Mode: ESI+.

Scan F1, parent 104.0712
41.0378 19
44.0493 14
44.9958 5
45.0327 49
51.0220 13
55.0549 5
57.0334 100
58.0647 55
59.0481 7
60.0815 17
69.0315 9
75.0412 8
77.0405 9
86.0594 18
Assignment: [M+H]+ of C4H9NO2; probably 3-aminoisobutanoic acid, CC(CN)C(=O)O or a near isomer. Class: Carboxylic acids and derivatives. RT 14.5 min.
Possible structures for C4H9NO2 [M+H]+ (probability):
- 3-aminoisobutanoic acid, CC(CN)C(=O)O (46%)
- not listed (54%)
Annotated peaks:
- m/z 86.0594 C4H8NO+
- m/z 60.0815 C3H10N+
- m/z 59.0481 C3H7O+
- m/z 58.0647 C3H8N+
- m/z 57.0334 C3H5O+
- m/z 51.0220 C4H3+
- m/z 45.0327 C2H5O+
- m/z 44.0493 C2H6N+
- m/z 41.0378 C3H5+

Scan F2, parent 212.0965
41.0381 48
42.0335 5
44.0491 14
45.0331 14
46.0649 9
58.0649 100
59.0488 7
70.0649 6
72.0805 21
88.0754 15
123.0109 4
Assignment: Likely C[N+](C)(CCO)CCCS(=O)(=O)[O-] (C7H18NO4S, [M]+). Class: Organic sulfonic acids and derivatives. RT 14.6 min.
Possible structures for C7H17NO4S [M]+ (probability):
- C[N+](C)(CCO)CCCS(=O)(=O)[O-] (81%)
- not listed (19%)
Annotated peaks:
- m/z 123.0109 C3H7O3S+
- m/z 88.0754 C4H10NO+
- m/z 72.0805 C4H10N+
- m/z 70.0649 C4H8N+
- m/z 59.0488 C3H7O+
- m/z 58.0649 C3H8N+ dimethyliminium
- m/z 46.0649 C2H8N+
- m/z 45.0331 C2H5O+
- m/z 44.0491 C2H6N+
- m/z 42.0335 C2H4N+
- m/z 41.0381 C3H5+

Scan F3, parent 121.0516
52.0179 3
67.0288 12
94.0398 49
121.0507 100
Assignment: Likely Purine, c1ncc2nc[nH]c2n1 (C5H4N4, [M+H]+). RT 14.6 min.
Possible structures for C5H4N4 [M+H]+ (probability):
- Purine, c1ncc2nc[nH]c2n1 (86%)
- not listed (14%)
Annotated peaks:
- m/z 121.0507 C5H5N4+ precursor
- m/z 94.0398 C4H4N3+
- m/z 67.0288 C3H3N2+
- m/z 52.0179 C3H2N+

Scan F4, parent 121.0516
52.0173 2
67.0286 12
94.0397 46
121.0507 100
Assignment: Likely Purine, c1ncc2nc[nH]c2n1 (C5H4N4, [M+H]+). RT 14.7 min.
Possible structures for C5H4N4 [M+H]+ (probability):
- Purine, c1ncc2nc[nH]c2n1 (86%)
- not listed (14%)
Annotated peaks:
- m/z 121.0507 C5H5N4+ precursor
- m/z 94.0397 C4H4N3+
- m/z 67.0286 C3H3N2+
- m/z 52.0173 C3H2N+

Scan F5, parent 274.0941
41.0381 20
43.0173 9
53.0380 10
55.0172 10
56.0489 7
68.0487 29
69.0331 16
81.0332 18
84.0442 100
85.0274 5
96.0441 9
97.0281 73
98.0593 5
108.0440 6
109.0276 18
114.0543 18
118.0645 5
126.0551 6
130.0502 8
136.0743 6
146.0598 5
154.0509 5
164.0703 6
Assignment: Ion formula C11H16NO7+; adduct and structure open. This scan alone may not settle the call. RT 14.7 min.
Possible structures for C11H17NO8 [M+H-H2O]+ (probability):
- N-Fructosyl pyroglutamate, O=C(O)C1CCC(=O)N1CC1(O)OC(CO)C(O)C1O (11%)
- O=C(O)C1CCC(=O)N1CC1(O)OCC(O)C(O)C1O (6%)
- O=C(CN1C(=O)CCC1C(=O)O)C(O)C(O)C(O)CO (4%)
- not listed (79%)
Annotated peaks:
- m/z 164.0703 C9H10NO2+
- m/z 146.0598 C9H8NO+
- m/z 130.0502 C5H8NO3+
- m/z 126.0551 C6H8NO2+
- m/z 118.0645 C8H8N+
- m/z 114.0543 C5H8NO2+
- m/z 109.0276 C6H5O2+
- m/z 108.0440 C6H6NO+
- m/z 98.0593 C5H8NO+
- m/z 97.0281 C5H5O2+
- m/z 96.0441 C5H6NO+
- m/z 85.0274 C4H5O2+
- m/z 84.0442 C4H6NO+
- m/z 81.0332 C5H5O+
- m/z 69.0331 C4H5O+
- m/z 68.0487 C4H6N+
- m/z 56.0489 C3H6N+
- m/z 55.0172 C3H3O+
- m/z 53.0380 C4H5+
- m/z 43.0173 C2H3O+
- m/z 41.0381 C3H5+

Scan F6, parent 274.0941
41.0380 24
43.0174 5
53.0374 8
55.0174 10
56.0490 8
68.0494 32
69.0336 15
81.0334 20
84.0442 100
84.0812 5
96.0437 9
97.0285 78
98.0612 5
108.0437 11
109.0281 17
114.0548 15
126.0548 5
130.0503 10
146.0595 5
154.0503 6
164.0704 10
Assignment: Ion formula C11H16NO7+; adduct and structure open. This scan alone may not settle the call. RT 14.7 min.
Possible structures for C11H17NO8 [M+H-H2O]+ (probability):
- N-Fructosyl pyroglutamate, O=C(O)C1CCC(=O)N1CC1(O)OC(CO)C(O)C1O (11%)
- O=C(O)C1CCC(=O)N1CC1(O)OCC(O)C(O)C1O (6%)
- O=C(CN1C(=O)CCC1C(=O)O)C(O)C(O)C(O)CO (4%)
- not listed (79%)
Annotated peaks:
- m/z 164.0704 C9H10NO2+
- m/z 154.0503 C7H8NO3+
- m/z 146.0595 C9H8NO+
- m/z 130.0503 C5H8NO3+
- m/z 126.0548 C6H8NO2+
- m/z 114.0548 C5H8NO2+
- m/z 109.0281 C6H5O2+
- m/z 108.0437 C6H6NO+
- m/z 97.0285 C5H5O2+
- m/z 96.0437 C5H6NO+
- m/z 84.0812 C5H10N+
- m/z 84.0442 C4H6NO+
- m/z 81.0334 C5H5O+
- m/z 69.0336 C4H5O+
- m/z 68.0494 C4H6N+
- m/z 56.0490 C3H6N+
- m/z 55.0174 C3H3O+
- m/z 43.0174 C2H3O+
- m/z 41.0380 C3H5+

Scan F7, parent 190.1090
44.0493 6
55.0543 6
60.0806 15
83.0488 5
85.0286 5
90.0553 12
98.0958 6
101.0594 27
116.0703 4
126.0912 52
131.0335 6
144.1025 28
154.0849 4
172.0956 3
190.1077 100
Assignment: Tentative composition C8H16NO4+. This scan alone may not settle the call. RT 14.9 min.
Annotated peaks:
- m/z 190.1077 C8H16NO4+ precursor
- m/z 172.0956 C8H14NO3+
- m/z 144.1025 C7H14NO2+
- m/z 131.0335 C5H7O4+
- m/z 126.0912 C7H12NO+
- m/z 116.0703 C5H10NO2+
- m/z 101.0594 C5H9O2+
- m/z 98.0958 C6H12N+
- m/z 90.0553 C3H8NO2+
- m/z 85.0286 C4H5O2+
- m/z 83.0488 C5H7O+
- m/z 60.0806 C3H10N+
- m/z 55.0543 C4H7+
- m/z 44.0493 C2H6N+

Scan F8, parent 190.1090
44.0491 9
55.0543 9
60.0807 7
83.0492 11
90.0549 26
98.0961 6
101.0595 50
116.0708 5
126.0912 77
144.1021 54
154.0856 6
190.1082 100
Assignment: Tentative composition C8H16NO4+. This scan alone may not settle the call. RT 14.9 min.
Annotated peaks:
- m/z 190.1082 C8H16NO4+ precursor
- m/z 154.0856 C8H12NO2+
- m/z 144.1021 C7H14NO2+
- m/z 126.0912 C7H12NO+
- m/z 116.0708 C5H10NO2+
- m/z 101.0595 C5H9O2+
- m/z 98.0961 C6H12N+
- m/z 90.0549 C3H8NO2+
- m/z 83.0492 C5H7O+
- m/z 60.0807 C3H10N+
- m/z 55.0543 C4H7+
- m/z 44.0491 C2H6N+

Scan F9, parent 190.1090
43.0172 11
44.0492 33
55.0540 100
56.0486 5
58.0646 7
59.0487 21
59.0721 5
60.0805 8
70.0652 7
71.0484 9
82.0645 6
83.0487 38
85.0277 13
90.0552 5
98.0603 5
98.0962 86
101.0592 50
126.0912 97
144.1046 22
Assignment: Tentative composition C8H16NO4+. Class: Carboxylic acids and derivatives. RT 14.9 min.
Annotated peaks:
- m/z 126.0912 C7H12NO+
- m/z 101.0592 C5H9O2+
- m/z 98.0962 C6H12N+
- m/z 98.0603 C5H8NO+
- m/z 90.0552 C3H8NO2+
- m/z 85.0277 C4H5O2+
- m/z 83.0487 C5H7O+
- m/z 82.0645 C5H8N+
- m/z 71.0484 C4H7O+
- m/z 70.0652 C4H8N+
- m/z 60.0805 C3H10N+
- m/z 59.0487 C3H7O+
- m/z 58.0646 C3H8N+
- m/z 56.0486 C3H6N+
- m/z 55.0540 C4H7+
- m/z 44.0492 C2H6N+
- m/z 43.0172 C2H3O+

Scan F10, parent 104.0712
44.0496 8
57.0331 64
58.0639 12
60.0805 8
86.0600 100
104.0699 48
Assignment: Tentatively 3-aminoisobutanoic acid, CC(CN)C(=O)O or a related isomer (C4H9NO2, [M+H]+). RT 15.0 min.
Possible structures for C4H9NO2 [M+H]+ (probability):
- 3-aminoisobutanoic acid, CC(CN)C(=O)O (40%)
- not listed (60%)
Annotated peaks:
- m/z 104.0699 C4H10NO2+ precursor
- m/z 86.0600 C4H8NO+
- m/z 60.0805 C3H10N+
- m/z 57.0331 C3H5O+
- m/z 44.0496 C2H6N+

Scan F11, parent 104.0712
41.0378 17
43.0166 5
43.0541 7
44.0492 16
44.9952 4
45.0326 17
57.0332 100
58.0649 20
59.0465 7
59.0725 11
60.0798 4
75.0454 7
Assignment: [M+H]+ of C4H9NO2; probably 3-aminoisobutanoic acid, CC(CN)C(=O)O or a near isomer. Class: Carboxylic acids and derivatives. RT 15.0 min.
Possible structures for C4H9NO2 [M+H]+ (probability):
- 3-aminoisobutanoic acid, CC(CN)C(=O)O (45%)
- not listed (55%)
Annotated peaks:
- m/z 60.0798 C3H10N+
- m/z 58.0649 C3H8N+
- m/z 57.0332 C3H5O+
- m/z 45.0326 C2H5O+
- m/z 44.0492 C2H6N+
- m/z 43.0541 C3H7+
- m/z 41.0378 C3H5+

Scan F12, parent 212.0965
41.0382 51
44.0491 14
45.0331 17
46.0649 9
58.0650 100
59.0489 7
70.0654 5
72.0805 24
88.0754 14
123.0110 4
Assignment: Likely C[N+](C)(CCO)CCCS(=O)(=O)[O-] (C7H18NO4S, [M]+). Class: Organic sulfonic acids and derivatives. RT 15.1 min.
Possible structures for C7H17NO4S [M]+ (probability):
- C[N+](C)(CCO)CCCS(=O)(=O)[O-] (81%)
- not listed (19%)
Annotated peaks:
- m/z 123.0110 C3H7O3S+
- m/z 88.0754 C4H10NO+
- m/z 72.0805 C4H10N+
- m/z 70.0654 C4H8N+
- m/z 59.0489 C3H7O+
- m/z 58.0650 C3H8N+ dimethyliminium
- m/z 46.0649 C2H8N+
- m/z 45.0331 C2H5O+
- m/z 44.0491 C2H6N+
- m/z 41.0382 C3H5+

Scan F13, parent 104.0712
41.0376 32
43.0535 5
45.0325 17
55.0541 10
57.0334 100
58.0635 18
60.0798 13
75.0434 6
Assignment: [M+H]+ of C4H9NO2; probably 3-aminoisobutanoic acid, CC(CN)C(=O)O or a near isomer. Class: Carboxylic acids and derivatives. RT 15.1 min.
Possible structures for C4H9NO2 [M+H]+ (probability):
- 3-aminoisobutanoic acid, CC(CN)C(=O)O (46%)
- not listed (54%)
Annotated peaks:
- m/z 75.0434 C3H7O2+
- m/z 60.0798 C3H10N+
- m/z 57.0334 C3H5O+
- m/z 45.0325 C2H5O+
- m/z 43.0535 C3H7+
- m/z 41.0376 C3H5+

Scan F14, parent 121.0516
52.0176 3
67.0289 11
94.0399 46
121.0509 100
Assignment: Likely Purine, c1ncc2nc[nH]c2n1 (C5H4N4, [M+H]+). RT 15.1 min.
Possible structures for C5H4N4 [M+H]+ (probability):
- Purine, c1ncc2nc[nH]c2n1 (86%)
- not listed (14%)
Annotated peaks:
- m/z 121.0509 C5H5N4+ precursor
- m/z 94.0399 C4H4N3+
- m/z 67.0289 C3H3N2+
- m/z 52.0176 C3H2N+

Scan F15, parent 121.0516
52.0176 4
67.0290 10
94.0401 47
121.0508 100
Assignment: Likely Purine, c1ncc2nc[nH]c2n1 (C5H4N4, [M+H]+). RT 15.2 min.
Possible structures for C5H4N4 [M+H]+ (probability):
- Purine, c1ncc2nc[nH]c2n1 (86%)
- not listed (14%)
Annotated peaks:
- m/z 121.0508 C5H5N4+ precursor
- m/z 94.0401 C4H4N3+
- m/z 67.0290 C3H3N2+
- m/z 52.0176 C3H2N+

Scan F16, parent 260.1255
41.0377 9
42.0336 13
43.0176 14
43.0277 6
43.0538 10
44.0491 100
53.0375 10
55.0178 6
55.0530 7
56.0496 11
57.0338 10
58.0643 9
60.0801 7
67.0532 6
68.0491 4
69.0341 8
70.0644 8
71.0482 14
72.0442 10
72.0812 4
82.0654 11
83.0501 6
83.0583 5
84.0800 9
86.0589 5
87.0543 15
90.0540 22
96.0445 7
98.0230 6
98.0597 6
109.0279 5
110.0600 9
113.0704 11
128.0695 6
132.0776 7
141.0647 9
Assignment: Ion formula C10H18N3O5+; adduct and structure open. This scan alone may not settle the call. RT 15.2 min.
Annotated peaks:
- m/z 141.0647 C6H9N2O2+
- m/z 128.0695 C6H10NO2+
- m/z 113.0704 C5H9N2O+
- m/z 110.0600 C6H8NO+
- m/z 109.0279 C6H5O2+
- m/z 98.0597 C5H8NO+
- m/z 98.0230 C4H4NO2+
- m/z 96.0445 C5H6NO+
- m/z 90.0540 C3H8NO2+
- m/z 87.0543 C3H7N2O+
- m/z 84.0800 C5H10N+
- m/z 82.0654 C5H8N+
- m/z 72.0812 C4H10N+
- m/z 72.0442 C3H6NO+
- m/z 71.0482 C4H7O+
- m/z 70.0644 C4H8N+
- m/z 69.0341 C4H5O+
- m/z 68.0491 C4H6N+
- m/z 67.0532 C5H7+
- m/z 60.0801 C3H10N+
- m/z 58.0643 C3H8N+
- m/z 57.0338 C3H5O+
- m/z 56.0496 C3H6N+
- m/z 55.0178 C3H3O+
- m/z 44.0491 C2H6N+
- m/z 43.0538 C3H7+
- m/z 43.0176 C2H3O+
- m/z 42.0336 C2H4N+
- m/z 41.0377 C3H5+

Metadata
Sample origin: Mus musculus
Acquired on: Agilent 6545 series quadrupole
Strain: C57BL/6
Material: feces
Mouse group: A
Time: day 14
Data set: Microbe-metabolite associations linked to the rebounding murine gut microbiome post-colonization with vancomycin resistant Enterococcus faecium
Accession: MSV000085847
